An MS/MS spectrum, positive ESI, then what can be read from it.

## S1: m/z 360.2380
# s (over 50%)
60.0451 [C2H6NO+]
# m (15 to 50%)
86.0970 [C5H12N+] 160.1327 [C8H18NO2+] 169.0862 [C9H13O3+] 228.1224 360.2365 [precursor]
# w (up to 15%)
81.0339 [C5H5O+] 84.0812 [C5H10N+] 95.0859 [C7H11+] 119.0856 [C9H11+] 120.0811 [C8H10N+] 142.1225 [C8H16NO+] 151.0750 [C9H11O2+] 167.0705 [C9H11O3+] 193.0126 196.1333 [C11H18NO2+] 225.1111 342.2271
Annotation: Ion formula probably C18H34NO6+. Retention 192 s.
Structure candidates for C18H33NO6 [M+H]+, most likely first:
OCC1NC(C(O)CCCCC2CCCC3(CCCO3)O2)C(O)C1O (0.10)
OCC1NC(C(O)CCCC2CCCC3(CCCCO3)O2)C(O)C1O (0.03)
something else (0.87)

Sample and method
Organism: Rattus norvegicus
Acquired on: Q Exactive
Study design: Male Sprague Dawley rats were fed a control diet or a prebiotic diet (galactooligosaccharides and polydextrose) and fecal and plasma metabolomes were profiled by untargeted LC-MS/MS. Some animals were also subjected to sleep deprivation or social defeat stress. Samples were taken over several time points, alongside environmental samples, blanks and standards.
Extract: methanol-water methanol-water (1:1)
Method: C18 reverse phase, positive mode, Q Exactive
Latitude and longitude as deposited: 42.06 N, 87.67 W
Material: feces
Treatment: control diet
Time: time point 2
Strain: Sprague Dawley
Data set: ONR Primary - Stool and Plasma
MassIVE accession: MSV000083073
